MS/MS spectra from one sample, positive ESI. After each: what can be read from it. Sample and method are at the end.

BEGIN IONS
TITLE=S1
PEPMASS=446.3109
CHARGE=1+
60.081 23 C3H10N+
71.086 6 C5H11+
81.070 5 C6H9+
85.029 100 C4H5O2+
91.911 13
95.086 13 C7H11+
99.081 6 C6H11O+
107.085 6 C8H11+
109.102 6 C8H13+
113.096 6 C7H13O+
144.102 6 C7H14NO2+
145.050 22 C6H9O4+
189.164 8 C14H21+
446.311 100 precursor
END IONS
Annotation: Likely the lipid CAR 16:1;O3 (C23H43NO7, [M+H]+). (p = 0.84). Retention 3.7 min.

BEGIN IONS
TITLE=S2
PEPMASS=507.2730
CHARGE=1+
60.081 41 C3H10N+
85.029 80 C4H5O2+
93.070 21 C7H9+
119.086 29 C9H11+
121.101 10 C9H13+
126.022 89 C2H8NO3S+
137.096 19 C9H13O+
144.102 34 C7H14NO2+
175.148 25 C13H19+
185.133 31 C14H17+
203.144 37 C14H19O+
221.154 54 C14H21O2+
382.260 70 C21H36NO5+
507.274 100 precursor
END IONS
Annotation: Ion C23H43N2O8S+, likely [M+H]+ of C23H42N2O8S; structure open. (p = 0.76). Retention 3.7 min.
Candidates for C23H42N2O8S [M+H]+, with the chance of each: C[N+](C)(C)CC(CC(=O)[O-])OC(=O)CCCCCCCC=CCCCC(=O)NCCS(=O)(=O)O (in silico) (11%); other (89%)

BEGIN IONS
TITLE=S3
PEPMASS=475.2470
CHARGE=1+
60.081 15 C3H10N+
81.070 5 C6H9+
85.029 100 C4H5O2+
122.027 20 C3H8NO2S+
123.117 5 C9H15+
130.086 14 C6H12NO2+
144.102 5 C7H14NO2+
151.112 14 C10H15O+
164.038 5 C5H10NO3S+
169.122 7 C10H17O2+
241.133 4 C15H17N2O+
253.143 28 C14H21O4+
299.139 7
475.246 39 precursor
END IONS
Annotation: Ion C22H39N2O7S+, likely [M+H]+ of C22H38N2O7S; structure open. (p = 0.77). Retention 3.8 min.
Candidates for C22H38N2O7S [M+H]+, with the chance of each: CCCCCC=CC(CC(=O)OC(CC(=O)[O-])C[N+](C)(C)C)SCC(NC(C)=O)C(=O)O (in silico) (15%); other (85%)

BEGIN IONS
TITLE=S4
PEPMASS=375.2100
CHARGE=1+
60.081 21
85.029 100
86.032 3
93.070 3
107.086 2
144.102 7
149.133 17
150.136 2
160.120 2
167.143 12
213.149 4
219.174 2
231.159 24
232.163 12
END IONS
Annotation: Low-mass fragments fit 167.143 C11H19O+, 149.133 C11H17+, 85.029 C4H5O2+, 60.081 C3H10N+. Candidate ion formulas, none certain: C21H31N2O2S+, score 0.24. Retention 3.8 min.

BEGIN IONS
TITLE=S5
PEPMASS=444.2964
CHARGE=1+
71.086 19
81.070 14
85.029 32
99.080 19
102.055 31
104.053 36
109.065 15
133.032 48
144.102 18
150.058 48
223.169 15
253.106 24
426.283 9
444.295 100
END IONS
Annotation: Low-mass fragments fit 144.102 C7H14NO2+, 109.065 C7H9O+, 102.055 C4H8NO2+, 99.080 C6H11O+, 85.029 C4H5O2+, 81.070 C6H9+, 71.086 C5H11+. Retention 3.9 min.

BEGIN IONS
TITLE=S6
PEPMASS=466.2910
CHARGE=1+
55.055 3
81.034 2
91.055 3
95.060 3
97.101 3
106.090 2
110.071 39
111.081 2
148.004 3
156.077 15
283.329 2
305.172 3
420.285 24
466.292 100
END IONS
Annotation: Mass differences fit CH2O2 to 420.285. Candidate ion formulas, none certain: C24H40N3O6+, score 0.83. If right, neutral C24H39N3O6, [M+H]+. Assuming C24H40N3O6+: fragment formulas: 420.285 C23H38N3O4+, 156.077 C6H10N3O2+, 111.081 C7H11O+, 110.071 C5H8N3+, 97.101 C7H13+, 95.060 C5H7N2+, 91.055 C7H7+, 81.034 C5H5O+, 55.055 C4H7+. Retention 3.9 min.

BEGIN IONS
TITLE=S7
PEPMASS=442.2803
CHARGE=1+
81.070 10 C6H9+
84.045 54 C4H6NO+
95.085 7 C7H11+
102.055 8 C4H8NO2+
107.085 4 C8H11+
109.101 7 C8H13+
130.050 100 C5H8NO3+
147.117 4
148.061 8 C5H10NO4+
165.127 4 C11H17O+
177.055 8 C10H9O3+
277.216 22 C18H29O2+
295.226 10 C18H31O3+
442.281 10 precursor
END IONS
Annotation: Ion C23H40NO7+, likely [M+H]+ of C23H39NO7; structure open. (p = 0.88). Retention 4.0 min.

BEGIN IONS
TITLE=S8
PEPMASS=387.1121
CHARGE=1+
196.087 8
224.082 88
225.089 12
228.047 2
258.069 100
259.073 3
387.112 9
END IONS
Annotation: Mass differences fit C5H7NO3 to 258.069. Candidate ion formulas, none certain: C18H19N4O4S+, score 0.76. If right, neutral C18H18N4O4S, [M+H]+. Assuming C18H19N4O4S+: fragment formulas: 258.069 C13H12N3OS+, 224.082 C13H10N3O+, 196.087 C12H10N3+. Retention 4.0 min.

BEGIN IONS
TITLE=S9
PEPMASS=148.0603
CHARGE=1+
81.070 4
84.045 100 C4H6NO+ (loss of CH2O2 + H2O)
84.081 4
88.039 5 C3H6NO2+ (loss of C2H4O2)
91.054 11
93.070 11
102.055 34 C4H8NO2+ (loss of CH2O2)
105.070 22
119.085 22
120.089 5
121.028 3
121.065 3
130.050 19 C5H8NO3+ (loss of H2O)
148.060 3 precursor
END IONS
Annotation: Likely glutamic acid, NC(CCC(=O)O)C(=O)O (C5H9NO4, [M+H]+). Likely class: Carboxylic acids and derivatives. (p = 0.87). Retention 4.0 min.
Candidates for C5H9NO4 [M+H]+, with the chance of each: glutamic acid, NC(CCC(=O)O)C(=O)O (87%); other (13%)

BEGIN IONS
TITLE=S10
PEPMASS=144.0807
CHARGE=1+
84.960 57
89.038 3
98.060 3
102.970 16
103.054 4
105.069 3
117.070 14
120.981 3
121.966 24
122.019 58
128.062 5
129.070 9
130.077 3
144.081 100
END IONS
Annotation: Tentative composition C10H10N+. The call may need more than this one scan. Some main peaks are unassigned, so the spectrum may be mixed. Retention 4.1 min.

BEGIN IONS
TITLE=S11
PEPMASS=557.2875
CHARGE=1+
73.992 5
85.029 6 C4H5O2+
126.022 7 C2H8NO3S+
133.123 5 C7H17O2+
144.102 20 C7H14NO2+
148.004 100
288.194 11 C16H27NNaO2+
354.205 6 C22H28NO3+
364.929 5
373.200 10
437.083 5
553.320 6
557.286 29 precursor
END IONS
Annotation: Tentative composition C25H46N2NaO8S+. This ion alone may not settle the call. (p = 0.73). Retention 4.1 min.

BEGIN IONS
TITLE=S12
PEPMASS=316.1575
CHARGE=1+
69.070 13 C5H9+
85.029 35 C4H5O2+
86.032 13
145.020 4
146.028 4
158.028 21 C6H8NO2S+
181.105 15 C11H17S+
184.116 4
210.131 15 C12H20NS+
256.137 100 C13H22NO2S+ (loss of C2H4O2)
260.036 6
270.152 18 C14H24NO2S+ (loss of CH2O2)
297.221 4
316.157 39 precursor
END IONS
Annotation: Tentative composition C15H26NO4S+. A better scan would help confirm this. (p = 0.76). Retention 4.2 min.

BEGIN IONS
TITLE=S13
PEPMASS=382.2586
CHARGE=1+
58.066 15 C3H8N+
67.055 10 C5H7+
70.065 100 C4H8N+
71.069 9
81.070 21 C6H9+
88.076 11 C4H10NO+
93.070 9 C7H9+
95.085 18 C7H11+
161.132 9 C12H17+
316.264 16
334.275 9
363.301 36
364.305 26
382.260 14 precursor
END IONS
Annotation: Tentative composition C21H36NO5+. (p = 0.68). Retention 4.5 min.
Candidates for C21H32O5 [M+NH4]+, with the chance of each: C=C1CCC2C(C)(CO)C(O)CCC2(C)C1CC=C1C(=O)OCC1OC (20%); Aulacocarpine a, COC(=O)C(=CCC1C2(CCC3C(C)(C)C(O)CCC13C)CO2)C1CO1 (6%); C=C1CCC2C(C)(CCC(C)(O)C2(C)CO)C1CC=C1C(=O)OCC1O (4%); C=C1CCC2C(C)(CO)C(O)CCC2(C)C1CCC=C1C(=O)OCC1O (4%); other (66%)

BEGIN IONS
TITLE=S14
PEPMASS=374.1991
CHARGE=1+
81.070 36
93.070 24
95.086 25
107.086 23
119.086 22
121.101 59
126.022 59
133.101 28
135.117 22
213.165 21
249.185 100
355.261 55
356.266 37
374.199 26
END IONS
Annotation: Low-mass fragments fit 135.117 C10H15+, 133.101 C10H13+, 121.101 C9H13+, 119.086 C9H11+, 107.086 C8H11+, 95.086 C7H11+, 93.070 C7H9+, 81.070 C6H9+. Candidate ion formulas, none certain: C21H29ClN3O+, score 0.42. Retention 4.6 min.

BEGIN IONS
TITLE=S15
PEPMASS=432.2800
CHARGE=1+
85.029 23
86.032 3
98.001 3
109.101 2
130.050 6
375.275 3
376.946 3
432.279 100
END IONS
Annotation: Low-mass fragments fit 130.050 C5H8NO3+, 109.101 C8H13+, 85.029 C4H5O2+. Retention 4.9 min.

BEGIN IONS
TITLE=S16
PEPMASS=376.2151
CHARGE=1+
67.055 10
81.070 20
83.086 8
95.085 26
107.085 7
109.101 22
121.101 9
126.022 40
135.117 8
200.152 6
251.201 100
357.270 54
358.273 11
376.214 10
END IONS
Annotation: Low-mass fragments fit 135.117 C10H15+, 121.101 C9H13+, 109.101 C8H13+, 107.085 C8H11+, 95.085 C7H11+, 83.086 C6H11+, 81.070 C6H9+, 67.055 C5H7+. Retention 4.9 min.

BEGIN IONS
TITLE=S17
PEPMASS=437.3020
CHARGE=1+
71.086 5 C5H11+
84.081 9 C5H10N+
97.101 18 C7H13+
125.096 16 C8H13O+
138.128 8 C9H16N+
204.175 100 C14H22N+
267.207 78 C15H27N2O2+
275.212 9 C17H27N2O+
276.195 75 C17H26NO2+
321.218 18 C18H29N2O3+
339.228 36 C18H31N2O4+ (loss of C6H10O)
374.269 10 C23H36NO3+ (loss of CH5NO2)
419.288 11
437.298 49 precursor
END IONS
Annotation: Tentative composition C24H41N2O5+. (p = 0.64). Retention 4.9 min.

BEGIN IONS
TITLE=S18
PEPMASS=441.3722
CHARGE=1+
81.070 63 C6H9+
85.028 24 C4H5O2+
95.086 100 C7H11+
107.085 76 C8H11+
109.101 66 C8H13+
119.085 23 C9H11+
121.101 75 C9H13+
123.116 26 C9H15+
133.101 27 C10H13+
149.132 46 C11H17+
161.133 50 C12H17+
163.148 59 C12H19+
175.148 25 C13H19+
203.180 24 C15H23+
END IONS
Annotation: Ion C30H49O2+, likely [M+H]+ of C30H48O2; structure open. (p = 0.79). Retention 5.0 min.
Candidates, with the chance of each: Soyaspongenol C, CC1(C)C=CC2(C)CCC3(C)C(=CCC4C5(C)CCC(O)C(C)(CO)C5CCC43C)C2C1 as [M+H]+ (14%); soyasapogenol B, CC1(C)CC(O)C2(C)CCC3(C)C(=CCC4C5(C)CCC(O)C(C)(CO)C5CCC43C)C2C1 as [M+H-H2O]+ (8%); CC1C(=O)CCC2C1(C)CCC1C2(C)CCC2(C)C3CC(C)(CO)CCC3(CO)CCC12C as [M+H-H2O]+ (3%); other (75%)

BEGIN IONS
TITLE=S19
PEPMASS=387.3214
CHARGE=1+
70.065 24 C4H8N+
97.076 3
97.102 2
115.087 100 C5H11N2O+
116.071 14 C5H10NO2+
351.301 10 C21H39N2O2+ (loss of 2 H2O)
369.311 4
387.319 4 precursor
END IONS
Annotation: Tentatively 3-hydroxyhexadecanoyl ornithine, CCCCCCCCCCCCCC(O)CC(=O)NC(CCCN)C(=O)O or a related isomer (C21H42N2O4, [M+H]+). Likely class: Carboxylic acids and derivatives. (p = 0.56). Retention 5.4 min.
Candidates for C21H42N2O4 [M+H]+, with the chance of each: 3-hydroxyhexadecanoyl ornithine, CCCCCCCCCCCCCC(O)CC(=O)NC(CCCN)C(=O)O (56%); other (44%)

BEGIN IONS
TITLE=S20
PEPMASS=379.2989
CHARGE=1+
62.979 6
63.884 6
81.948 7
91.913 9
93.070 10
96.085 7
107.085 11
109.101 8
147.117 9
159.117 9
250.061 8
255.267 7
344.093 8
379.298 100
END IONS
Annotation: Tentative composition C27H39O+. This ion alone may not settle the call. Retention 5.6 min.

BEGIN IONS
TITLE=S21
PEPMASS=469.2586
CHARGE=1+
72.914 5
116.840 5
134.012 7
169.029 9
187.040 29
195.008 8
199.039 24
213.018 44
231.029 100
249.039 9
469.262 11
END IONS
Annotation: Candidate ion formulas, none certain: C28H37O6+, score 0.86. Assuming C28H37O6+: main product ions: 249.039 C12H9O6+, 231.029 C12H7O5+, 199.039 C12H7O3+, 187.040 C11H7O3+. Retention 6.3 min.

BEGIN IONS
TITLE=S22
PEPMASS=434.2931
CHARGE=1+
89.006 19 C3H5OS+
107.016 15 C3H7O2S+
120.011 50 C3H6NO2S+
122.027 38 C3H8NO2S+
132.048 12 C5H10NOS+
133.032 5 C5H9O2S+
160.042 21 C6H10NO2S+
178.053 18 C6H12NO3S+
179.037 100 C6H11O4S+
196.064 66 C6H14NO4S+
256.263 9 C16H34NO+
313.272 16
326.269 30 C19H36NO3+
358.241 39 C19H36NO3S+ (loss of C3H8O2)
END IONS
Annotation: Tentatively CCCCCCCCCCCCCCCC(=O)NC(CSCC(O)CO)C(=O)O or a related isomer (C22H43NO5S, [M+H]+). (p = 0.51). Retention 6.7 min.
Candidates for C22H43NO5S [M+H]+, with the chance of each: CCCCCCCCCCCCCCCC(=O)NC(CSCC(O)CO)C(=O)O (51%); CCCCCCCCCCCCCCCC(=O)NC(CSC(CO)CO)C(=O)O (9%); other (40%)

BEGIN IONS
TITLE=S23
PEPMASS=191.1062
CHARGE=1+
100.033 5
124.874 5
135.080 9 C9H11O+ (loss of C3H4O)
161.974 5
163.112 20 C11H15O+ (loss of CO)
173.097 6 C12H13O+ (loss of H2O)
176.083 11 C11H12O2+•
191.107 100 precursor
END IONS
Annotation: Ion C12H15O2+, likely [M+H]+ of C12H14O2; structure open. (p = 0.87). Retention 8.5 min.

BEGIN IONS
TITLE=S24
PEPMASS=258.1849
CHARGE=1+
58.066 3 C3H8N+
103.989 3
178.959 3
202.123 3 C13H16NO+ (loss of C4H8)
215.131 15 C14H17NO+•
216.138 4 C14H18NO+ (loss of C3H6)
228.140 11
243.161 5 C16H21NO+•
258.185 100 precursor
END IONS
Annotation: Ion C17H24NO+, likely [M+H]+ of C17H23NO; structure open. (p = 0.78). Retention 8.9 min.
Candidates for C17H23NO [M+H]+, with the chance of each: 2,6-ditert-butyl-1H-quinolin-4-one, CC(C)(C)c1ccc2[nH]c(C(C)(C)C)cc(=O)c2c1 (10%); 2,8-ditert-butyl-1H-quinolin-4-one, CC(C)(C)c1cc(=O)c2cccc(C(C)(C)C)c2[nH]1 (4%); other (86%)

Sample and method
Organism or sample type: Mus musculus
Mass spectrometer: Q Exactive
This injection: latitude and longitude as deposited: 40.10 N, 107.25 W; setting: normal light:dark cycle; treatment: heat-killed Mycobacterium vaccae immunization (vs vehicle); time: day 62; material: feces; method: C18 reverse phase, positive mode, Q Exactive; social defeat: SD; strain: C57BL/6N
Data set: ONR Primary - Stool
Tags: GNPS, stool, sleep, metabolomics
Accession: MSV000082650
